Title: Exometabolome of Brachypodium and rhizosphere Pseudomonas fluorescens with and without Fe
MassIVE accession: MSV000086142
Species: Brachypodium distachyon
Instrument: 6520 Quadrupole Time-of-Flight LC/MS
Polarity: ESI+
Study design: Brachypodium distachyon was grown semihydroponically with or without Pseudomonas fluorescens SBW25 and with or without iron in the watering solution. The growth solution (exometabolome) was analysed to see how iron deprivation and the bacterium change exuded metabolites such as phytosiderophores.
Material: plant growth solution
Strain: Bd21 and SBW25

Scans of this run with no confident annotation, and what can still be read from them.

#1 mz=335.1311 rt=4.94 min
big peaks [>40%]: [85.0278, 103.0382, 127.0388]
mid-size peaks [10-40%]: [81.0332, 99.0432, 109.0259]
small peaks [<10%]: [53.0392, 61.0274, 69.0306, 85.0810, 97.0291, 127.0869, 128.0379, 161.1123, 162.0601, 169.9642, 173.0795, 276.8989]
Likely formula C14H22O9 ([M+H]+, ion C14H23O9+). Estimated probability 0.73.
Peaks: 53.0392: C4H5+; 61.0274: C2H5O2+; 81.0332: C5H5O+; 85.0278: C4H5O2+; 99.0432: C5H7O2+; 103.0382: C4H7O3+; 127.0388: C6H7O3+; 173.0795: C8H13O4+

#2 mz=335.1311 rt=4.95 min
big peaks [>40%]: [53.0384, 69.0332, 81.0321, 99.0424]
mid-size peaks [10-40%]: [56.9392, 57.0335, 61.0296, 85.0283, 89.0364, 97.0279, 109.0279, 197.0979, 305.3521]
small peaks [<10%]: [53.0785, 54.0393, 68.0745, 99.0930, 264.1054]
Tentative composition C14H23O9+. Estimated probability 0.78.
Peaks: 53.0384: C4H5+; 57.0335: C3H5O+; 69.0332: C4H5O+; 81.0321: C5H5O+; 85.0283: C4H5O2+; 97.0279: C5H5O2+; 99.0424: C5H7O2+; 109.0279: C6H5O2+

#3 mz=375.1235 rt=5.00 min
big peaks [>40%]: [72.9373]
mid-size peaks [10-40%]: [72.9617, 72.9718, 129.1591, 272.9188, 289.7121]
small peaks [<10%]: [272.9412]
Tentative composition C14H24NaO10+. This scan alone may not settle the call. Much of the strong signal is not assigned to this ion.

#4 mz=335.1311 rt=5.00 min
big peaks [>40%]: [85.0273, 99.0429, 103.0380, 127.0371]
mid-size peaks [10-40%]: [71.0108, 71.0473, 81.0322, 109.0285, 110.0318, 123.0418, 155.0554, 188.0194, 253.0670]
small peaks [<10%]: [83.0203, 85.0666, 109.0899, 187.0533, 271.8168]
Likely formula C14H22O9 ([M+H]+, ion C14H23O9+). Estimated probability 0.73.
Peaks: 81.0322: C5H5O+; 85.0273: C4H5O2+; 99.0429: C5H7O2+; 103.0380: C4H7O3+; 109.0285: C6H5O2+; 127.0371: C6H7O3+; 253.0670: C12H13O6+ (loss of C2H10O3)

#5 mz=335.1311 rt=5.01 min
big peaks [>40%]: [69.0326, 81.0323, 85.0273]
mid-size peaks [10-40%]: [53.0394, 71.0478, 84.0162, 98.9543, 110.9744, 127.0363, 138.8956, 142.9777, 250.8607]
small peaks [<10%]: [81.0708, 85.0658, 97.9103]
Tentative composition C14H23O9+. Estimated probability 0.69.
Peaks: 69.0326: C4H5O+; 71.0478: C4H7O+; 81.0323: C5H5O+; 85.0273: C4H5O2+

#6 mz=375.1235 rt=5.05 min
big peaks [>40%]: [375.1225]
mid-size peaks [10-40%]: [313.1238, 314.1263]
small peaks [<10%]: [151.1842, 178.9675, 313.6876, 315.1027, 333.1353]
Tentative composition C14H24NaO10+. This scan alone may not settle the call. Estimated probability 0.79.
Peaks: 313.1238: C13H22NaO7+ (loss of CH2O3); 315.1027: C12H20NaO8+ (loss of C2H4O2); 375.1225: C14H24NaO10+ (precursor)
Candidates for C14H24O10 [M+Na]+, with the chance of each: CCOC1OC(COC(=O)CC(C)(O)CC(=O)O)C(O)C(O)C1O, p=10%; CCOC1OC(CO)C(OC(=O)CC(C)(O)CC(=O)O)C(O)C1O, p=3%; not listed, p=87%

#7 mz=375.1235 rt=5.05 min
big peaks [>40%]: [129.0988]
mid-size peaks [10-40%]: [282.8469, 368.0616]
Tentative composition C14H24NaO10+. This scan alone may not settle the call. Much of the strong signal is not assigned to this ion.

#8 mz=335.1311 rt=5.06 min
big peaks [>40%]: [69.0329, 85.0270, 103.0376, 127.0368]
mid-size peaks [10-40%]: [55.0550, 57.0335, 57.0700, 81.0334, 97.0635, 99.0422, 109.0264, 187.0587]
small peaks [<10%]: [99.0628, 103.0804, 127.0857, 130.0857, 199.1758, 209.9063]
Likely formula C14H22O9 ([M+H]+, ion C14H23O9+). Estimated probability 0.72.
Peaks: 57.0335: C3H5O+; 57.0700: C4H9+; 69.0329: C4H5O+; 81.0334: C5H5O+; 85.0270: C4H5O2+; 97.0635: C6H9O+; 99.0422: C5H7O2+; 103.0376: C4H7O3+; 187.0587: C8H11O5+

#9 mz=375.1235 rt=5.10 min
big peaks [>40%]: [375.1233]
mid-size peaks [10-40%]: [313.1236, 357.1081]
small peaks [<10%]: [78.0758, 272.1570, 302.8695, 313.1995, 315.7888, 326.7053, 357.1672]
Tentative composition C14H24NaO10+.

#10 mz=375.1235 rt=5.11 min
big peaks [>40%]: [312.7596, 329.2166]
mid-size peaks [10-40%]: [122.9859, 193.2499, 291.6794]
Ion formula C14H24NaO10+; adduct and structure open. This scan alone may not settle the call. Much of the strong signal is not assigned to this ion.

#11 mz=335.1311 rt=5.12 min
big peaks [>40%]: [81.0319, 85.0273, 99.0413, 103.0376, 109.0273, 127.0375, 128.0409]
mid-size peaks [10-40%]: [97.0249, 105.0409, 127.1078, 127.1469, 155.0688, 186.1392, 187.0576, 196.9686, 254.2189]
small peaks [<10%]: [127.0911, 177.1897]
Likely formula C14H22O9 ([M+H]+, ion C14H23O9+). Estimated probability 0.72.
Peaks: 81.0319: C5H5O+; 85.0273: C4H5O2+; 103.0376: C4H7O3+; 109.0273: C6H5O2+; 127.0375: C6H7O3+; 127.1469: C9H19+; 155.0688: C8H11O3+; 187.0576: C8H11O5+

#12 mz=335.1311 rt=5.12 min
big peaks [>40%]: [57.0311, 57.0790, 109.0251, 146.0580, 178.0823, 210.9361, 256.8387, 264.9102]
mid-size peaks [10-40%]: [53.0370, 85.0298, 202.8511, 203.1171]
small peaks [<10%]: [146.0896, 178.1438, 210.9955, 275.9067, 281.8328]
Tentative composition C14H23O9+. This scan alone may not settle the call. Much of the strong signal is not assigned to this ion.

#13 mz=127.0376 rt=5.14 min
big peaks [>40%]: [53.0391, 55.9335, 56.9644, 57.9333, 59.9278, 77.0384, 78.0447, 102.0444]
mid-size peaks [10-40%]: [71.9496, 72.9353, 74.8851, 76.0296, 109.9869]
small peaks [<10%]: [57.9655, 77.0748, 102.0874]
Ion formula C6H7O3+; adduct and structure open. This scan alone may not settle the call. Much of the strong signal is not assigned to this ion.

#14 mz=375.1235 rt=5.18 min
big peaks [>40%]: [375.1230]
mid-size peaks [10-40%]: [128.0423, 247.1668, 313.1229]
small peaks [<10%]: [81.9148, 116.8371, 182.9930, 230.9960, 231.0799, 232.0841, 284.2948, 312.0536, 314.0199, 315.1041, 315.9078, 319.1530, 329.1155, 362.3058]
Tentative composition C14H24NaO10+. This scan alone may not settle the call.

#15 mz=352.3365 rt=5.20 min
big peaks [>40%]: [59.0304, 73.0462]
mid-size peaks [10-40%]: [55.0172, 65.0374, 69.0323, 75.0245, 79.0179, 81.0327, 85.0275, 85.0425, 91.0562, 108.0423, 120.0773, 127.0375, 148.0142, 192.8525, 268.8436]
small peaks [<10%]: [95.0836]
Low-mass fragments fit 85.0275 C4H5O2+, 79.0179 C5H3O+, 65.0374 C5H5+, 55.0172 C3H3O+. Formula: undetermined. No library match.
